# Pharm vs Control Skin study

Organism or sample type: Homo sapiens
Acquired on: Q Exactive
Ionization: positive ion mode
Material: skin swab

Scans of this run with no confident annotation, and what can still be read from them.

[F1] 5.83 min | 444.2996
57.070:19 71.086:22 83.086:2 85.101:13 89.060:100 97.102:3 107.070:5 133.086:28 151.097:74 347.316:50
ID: Likely 2-[2-(2-tetradecoxyethoxy)ethoxy]ethyl hydrogen sulfate, CCCCCCCCCCCCCCOCCOCCOCCOS(=O)(=O)O or a close isomer (C20H42O7S, [M+NH4]+). Likely class: Organic sulfuric acids and derivatives.
Ranked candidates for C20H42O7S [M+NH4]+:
  0.71 2-[2-(2-tetradecoxyethoxy)ethoxy]ethyl hydrogen sulfate, CCCCCCCCCCCCCCOCCOCCOCCOS(=O)(=O)O
  0.29 other
Assigned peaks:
  57.070: C4H9+
  71.086: C5H11+
  85.101: C6H13+
  89.060: C4H9O2+
  107.070: C4H11O3+
  133.086: C6H13O3+
  151.097: C6H15O4+
  347.316: C20H43O4+ (H3NO3S lost)

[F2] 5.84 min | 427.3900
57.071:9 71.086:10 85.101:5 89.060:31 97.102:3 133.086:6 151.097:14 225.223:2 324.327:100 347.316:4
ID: [M+H]+ of C25H50N2O3; a weak lead is carboxymethyl-dimethyl-[3-(octadecanoylamino)propyl]azanium, CCCCCCCCCCCCCCCCCC(=O)NCCC[N+](C)(C)CC(=O)[O-] or something close to it. Likely class: Carboxylic acids and derivatives.
Ranked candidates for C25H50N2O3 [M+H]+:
  0.66 carboxymethyl-dimethyl-[3-(octadecanoylamino)propyl]azanium, CCCCCCCCCCCCCCCCCC(=O)NCCC[N+](C)(C)CC(=O)[O-]
  0.05 CC(C)CCCCCCCCCCCCCCC(=O)NCCC[N+](C)(C)CC(=O)[O-]
  0.29 other
Assigned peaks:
  57.071: C4H9+
  71.086: C5H11+
  85.101: C6H13+
  324.327: C21H42NO+

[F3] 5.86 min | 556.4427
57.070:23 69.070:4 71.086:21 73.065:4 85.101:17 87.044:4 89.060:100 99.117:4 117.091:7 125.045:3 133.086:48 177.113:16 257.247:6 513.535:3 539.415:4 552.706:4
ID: Likely Octaethylene glycol monododecyl ether, CCCCCCCCCCCCOCCOCCOCCOCCOCCOCCOCCOCCO or a close isomer (C28H58O9, [M+NH4]+).
Ranked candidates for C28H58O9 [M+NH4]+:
  0.74 Octaethylene glycol monododecyl ether, CCCCCCCCCCCCOCCOCCOCCOCCOCCOCCOCCOCCO
  0.26 other
Assigned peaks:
  57.070: C4H9+
  71.086: C5H11+
  73.065: C4H9O+
  85.101: C6H13+
  89.060: C4H9O2+
  117.091: C6H13O2+
  133.086: C6H13O3+
  177.113: C8H17O4+

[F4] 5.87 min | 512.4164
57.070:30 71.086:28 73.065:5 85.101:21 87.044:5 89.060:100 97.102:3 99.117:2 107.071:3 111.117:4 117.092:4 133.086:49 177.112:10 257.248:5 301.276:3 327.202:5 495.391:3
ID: [M+NH4]+ of C26H54O8; a weak lead is Dodecylheptaglycol, CCCCCCCCCCCCOCCOCCOCCOCCOCCOCCOCCO or something close to it. Likely class: Organooxygen compounds.
Ranked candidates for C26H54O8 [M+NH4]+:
  0.54 Dodecylheptaglycol, CCCCCCCCCCCCOCCOCCOCCOCCOCCOCCOCCO
  0.46 other
Assigned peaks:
  57.070: C4H9+
  71.086: C5H11+
  73.065: C4H9O+
  85.101: C6H13+
  87.044: C4H7O2+
  89.060: C4H9O2+
  117.092: C6H13O2+
  133.086: C6H13O3+
  177.112: C8H17O4+
  257.248: C16H33O2+
  327.202: C14H31O8+

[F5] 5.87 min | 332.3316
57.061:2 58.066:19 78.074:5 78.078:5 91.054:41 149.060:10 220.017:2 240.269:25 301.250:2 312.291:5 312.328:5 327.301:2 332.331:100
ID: [M]+ of C23H42N; a weak lead is dodecyl-[(4-ethylphenyl)methyl]-dimethylazanium, CCCCCCCCCCCC[N+](C)(C)Cc1ccc(CC)cc1 or something close to it. Likely class: Benzene and substituted derivatives. A better scan would help confirm this.
Ranked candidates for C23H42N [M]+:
  0.67 dodecyl-[(4-ethylphenyl)methyl]-dimethylazanium, CCCCCCCCCCCC[N+](C)(C)Cc1ccc(CC)cc1
  0.33 other
Assigned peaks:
  58.066: C3H8N+
  91.054: C7H7+
  240.269: C16H34N+ (C7H8 lost)
  332.331: C23H42N+ precursor

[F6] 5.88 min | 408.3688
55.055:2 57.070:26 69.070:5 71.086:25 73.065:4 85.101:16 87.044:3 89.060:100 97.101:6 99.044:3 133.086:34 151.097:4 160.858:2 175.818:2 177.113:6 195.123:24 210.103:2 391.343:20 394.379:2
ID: [M+NH4]+ of C22H46O5; a weak lead is 2-[2-[2-(2-tetradecoxyethoxy)ethoxy]ethoxy]ethanol, CCCCCCCCCCCCCCOCCOCCOCCOCCO or something close to it. Likely class: Organooxygen compounds.
Ranked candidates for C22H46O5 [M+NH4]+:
  0.69 2-[2-[2-(2-tetradecoxyethoxy)ethoxy]ethoxy]ethanol, CCCCCCCCCCCCCCOCCOCCOCCOCCO
  0.31 other
Assigned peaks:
  57.070: C4H9+
  69.070: C5H9+
  71.086: C5H11+
  85.101: C6H13+
  97.101: C7H13+
  195.123: C8H19O5+
  391.343: C22H47O5+ (NH3 lost)

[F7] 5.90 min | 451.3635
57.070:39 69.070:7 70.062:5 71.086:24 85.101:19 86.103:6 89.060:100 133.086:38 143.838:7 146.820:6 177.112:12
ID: [M+H]+ of C24H50O7; a weak lead is Hexaethylene glycol monododecyl ether, CCCCCCCCCCCCOCCOCCOCCOCCOCCOCCO or something close to it.
Ranked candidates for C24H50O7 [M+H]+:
  0.55 Hexaethylene glycol monododecyl ether, CCCCCCCCCCCCOCCOCCOCCOCCOCCOCCO
  0.45 other
Assigned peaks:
  57.070: C4H9+
  69.070: C5H9+
  71.086: C5H11+
  85.101: C6H13+

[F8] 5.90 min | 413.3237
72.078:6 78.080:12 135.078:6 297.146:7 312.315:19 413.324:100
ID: Composition C22H46NaO5+; not identified further. This ion alone may not settle the call.

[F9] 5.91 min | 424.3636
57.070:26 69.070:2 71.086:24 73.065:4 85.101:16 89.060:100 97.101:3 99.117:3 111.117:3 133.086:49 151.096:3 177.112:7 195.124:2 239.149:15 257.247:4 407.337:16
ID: [M+NH4]+ of C22H46O6; a weak lead is Laureth-5, CCCCCCCCCCCCOCCOCCOCCOCCOCCO or something close to it.
Ranked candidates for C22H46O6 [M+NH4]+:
  0.69 Laureth-5, CCCCCCCCCCCCOCCOCCOCCOCCOCCO
  0.07 CCCCCC(C)CCCCCOCCOCCOCCOCCOCCO
  0.06 CCCCCCCCC(C)CCOCCOCCOCCOCCOCCO
  0.03 CCCCCCC(C)CCCCOCCOCCOCCOCCOCCO
  0.15 other
Assigned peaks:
  57.070: C4H9+
  71.086: C5H11+
  85.101: C6H13+
  239.149: C10H23O6+
  407.337: C22H47O6+ (NH3 lost)

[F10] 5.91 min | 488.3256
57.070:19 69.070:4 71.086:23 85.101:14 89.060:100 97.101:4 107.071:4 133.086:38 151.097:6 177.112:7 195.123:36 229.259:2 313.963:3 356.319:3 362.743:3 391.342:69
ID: Likely CCCCCCCCCCCCCCOCCOCCOCCOCCOS(=O)(=O)O or a close isomer (C22H46O8S, [M+NH4]+). Likely class: Organic sulfuric acids and derivatives.
Ranked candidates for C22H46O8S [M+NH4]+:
  0.73 CCCCCCCCCCCCCCOCCOCCOCCOCCOS(=O)(=O)O
  0.27 other
Assigned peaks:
  57.070: C4H9+
  71.086: C5H11+
  85.101: C6H13+
  89.060: C4H9O2+
  97.101: C7H13+
  133.086: C6H13O3+
  151.097: C6H15O4+
  177.112: C8H17O4+
  195.123: C8H19O5+
  391.342: C22H47O5+ (H3NO3S lost)

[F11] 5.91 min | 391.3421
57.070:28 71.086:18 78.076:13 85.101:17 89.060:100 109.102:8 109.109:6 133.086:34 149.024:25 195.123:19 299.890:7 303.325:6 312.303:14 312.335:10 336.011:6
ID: [M+H]+ of C22H46O5; a weak lead is 2-[2-[2-(2-tetradecoxyethoxy)ethoxy]ethoxy]ethanol, CCCCCCCCCCCCCCOCCOCCOCCOCCO or something close to it. Likely class: Organooxygen compounds.
Ranked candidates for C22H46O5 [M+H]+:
  0.62 2-[2-[2-(2-tetradecoxyethoxy)ethoxy]ethoxy]ethanol, CCCCCCCCCCCCCCOCCOCCOCCOCCO
  0.38 other
Assigned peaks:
  57.070: C4H9+
  71.086: C5H11+
  85.101: C6H13+
  109.102: C8H13+
  195.123: C8H19O5+

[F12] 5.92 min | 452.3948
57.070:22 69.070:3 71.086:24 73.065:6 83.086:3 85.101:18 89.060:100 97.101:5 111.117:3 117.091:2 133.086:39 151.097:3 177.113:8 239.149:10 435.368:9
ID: [M+NH4]+ of C24H50O6; a weak lead is CCCCCCCCCCCCCCOCCOCCOCCOCCOCCO or something close to it. Likely class: Organooxygen compounds.
Ranked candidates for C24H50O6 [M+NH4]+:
  0.55 CCCCCCCCCCCCCCOCCOCCOCCOCCOCCO
  0.45 other
Assigned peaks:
  57.070: C4H9+
  71.086: C5H11+
  73.065: C4H9O+
  85.101: C6H13+
  97.101: C7H13+
  239.149: C10H23O6+
  435.368: C24H51O6+ (NH3 lost)

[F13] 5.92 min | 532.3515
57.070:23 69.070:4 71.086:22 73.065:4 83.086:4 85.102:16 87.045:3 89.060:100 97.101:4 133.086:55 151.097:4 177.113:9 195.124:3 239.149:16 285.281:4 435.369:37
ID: [M+NH4]+ of C24H50O9S; a weak lead is CCCCCCCCCCCCCCOCCOCCOCCOCCOCCOS(=O)(=O)O or something close to it. Likely class: Organic sulfuric acids and derivatives.
Ranked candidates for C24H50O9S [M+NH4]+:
  0.69 CCCCCCCCCCCCCCOCCOCCOCCOCCOCCOS(=O)(=O)O
  0.31 other
Assigned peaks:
  57.070: C4H9+
  69.070: C5H9+
  71.086: C5H11+
  83.086: C6H11+
  85.102: C6H13+
  89.060: C4H9O2+
  133.086: C6H13O3+
  151.097: C6H15O4+
  177.113: C8H17O4+
  239.149: C10H23O6+
  435.369: C24H51O6+ (H3NO3S lost)

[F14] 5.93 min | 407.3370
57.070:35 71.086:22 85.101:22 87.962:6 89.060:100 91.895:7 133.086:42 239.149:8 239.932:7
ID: Likely Laureth-5, CCCCCCCCCCCCOCCOCCOCCOCCOCCO or a close isomer (C22H46O6, [M+H]+). Likely class: Organooxygen compounds.
Ranked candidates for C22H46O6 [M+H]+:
  0.88 Laureth-5, CCCCCCCCCCCCOCCOCCOCCOCCOCCO
  0.12 other
Assigned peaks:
  57.070: C4H9+
  71.086: C5H11+
  85.101: C6H13+
  239.149: C10H23O6+

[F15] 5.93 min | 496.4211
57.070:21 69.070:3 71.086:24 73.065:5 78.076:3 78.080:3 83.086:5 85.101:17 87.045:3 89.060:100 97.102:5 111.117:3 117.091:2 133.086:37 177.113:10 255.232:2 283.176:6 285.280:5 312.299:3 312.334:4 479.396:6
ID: [M+NH4]+ of C26H54O7; a weak lead is 3,6,9,12,15,18-Hexaoxadotriacontan-1-ol, CCCCCCCCCCCCCCOCCOCCOCCOCCOCCOCCO or something close to it. Likely class: Organooxygen compounds.
Ranked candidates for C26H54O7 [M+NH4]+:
  0.58 3,6,9,12,15,18-Hexaoxadotriacontan-1-ol, CCCCCCCCCCCCCCOCCOCCOCCOCCOCCOCCO
  0.42 other
Assigned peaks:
  57.070: C4H9+
  71.086: C5H11+
  73.065: C4H9O+
  83.086: C6H11+
  85.101: C6H13+
  97.102: C7H13+
  283.176: C12H27O7+
  479.396: C26H55O7+ (NH3 lost)

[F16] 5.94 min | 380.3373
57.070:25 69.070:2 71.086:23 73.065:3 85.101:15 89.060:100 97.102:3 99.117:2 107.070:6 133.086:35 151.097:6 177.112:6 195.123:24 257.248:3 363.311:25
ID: Likely 3,6,9,12-Tetraoxatetracosan-1-ol, CCCCCCCCCCCCOCCOCCOCCOCCO or a close isomer (C20H42O5, [M+NH4]+). Likely class: Organooxygen compounds.
Ranked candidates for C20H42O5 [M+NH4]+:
  0.80 3,6,9,12-Tetraoxatetracosan-1-ol, CCCCCCCCCCCCOCCOCCOCCOCCO
  0.05 2-[2-[2-[2-(5-methylundecoxy)ethoxy]ethoxy]ethoxy]ethanol, CCCCCCC(C)CCCCOCCOCCOCCOCCO
  0.15 other
Assigned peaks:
  57.070: C4H9+
  71.086: C5H11+
  85.101: C6H13+
  107.070: C4H11O3+
  151.097: C6H15O4+
  195.123: C8H19O5+
  363.311: C20H43O5+ (NH3 lost)

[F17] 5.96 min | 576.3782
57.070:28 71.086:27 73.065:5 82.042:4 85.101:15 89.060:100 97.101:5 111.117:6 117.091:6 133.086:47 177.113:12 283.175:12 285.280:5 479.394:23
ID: [M+NH4]+ of C26H54O10S; a weak lead is CCCCCCCCCCCCCCOCCOCCOCCOCCOCCOCCOS(=O)(=O)O or something close to it. Likely class: Organic sulfuric acids and derivatives.
Ranked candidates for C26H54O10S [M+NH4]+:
  0.59 CCCCCCCCCCCCCCOCCOCCOCCOCCOCCOCCOS(=O)(=O)O
  0.41 other
Assigned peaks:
  57.070: C4H9+
  71.086: C5H11+
  73.065: C4H9O+
  85.101: C6H13+
  89.060: C4H9O2+
  97.101: C7H13+
  111.117: C8H15+
  117.091: C6H13O2+
  133.086: C6H13O3+
  177.113: C8H17O4+
  283.175: C12H27O7+
  285.280: C18H37O2+
  479.394: C26H55O7+ (H3NO3S lost)

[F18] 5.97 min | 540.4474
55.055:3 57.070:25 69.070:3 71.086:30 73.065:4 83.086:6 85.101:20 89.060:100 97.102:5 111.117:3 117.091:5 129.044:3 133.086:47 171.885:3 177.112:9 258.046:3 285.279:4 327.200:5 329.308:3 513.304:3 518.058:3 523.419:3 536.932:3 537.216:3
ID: [M+NH4]+ of C28H58O8; a weak lead is CCCCCCCCCCCCCCOCCOCCOCCOCCOCCOCCOCCO or something close to it. Likely class: Organooxygen compounds.
Ranked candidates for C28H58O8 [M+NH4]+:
  0.36 CCCCCCCCCCCCCCOCCOCCOCCOCCOCCOCCOCCO
  0.64 other
Assigned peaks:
  57.070: C4H9+
  71.086: C5H11+
  73.065: C4H9O+
  83.086: C6H11+
  85.101: C6H13+
  97.102: C7H13+
  117.091: C6H13O2+
  285.279: C18H37O2+

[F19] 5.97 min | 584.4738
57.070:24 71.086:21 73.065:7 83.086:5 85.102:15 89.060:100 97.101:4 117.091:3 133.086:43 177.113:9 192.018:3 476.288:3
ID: [M+NH4]+ of C30H62O9; a weak lead is CCCCCCCCCCCCCCOCCOCCOCCOCCOCCOCCOCCOCCO or something close to it. Likely class: Organooxygen compounds.
Ranked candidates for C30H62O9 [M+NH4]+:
  0.61 CCCCCCCCCCCCCCOCCOCCOCCOCCOCCOCCOCCOCCO
  0.39 other
Assigned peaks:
  57.070: C4H9+
  71.086: C5H11+
  73.065: C4H9O+
  83.086: C6H11+
  85.102: C6H13+
  89.060: C4H9O2+
  97.101: C7H13+
  133.086: C6H13O3+
  177.113: C8H17O4+
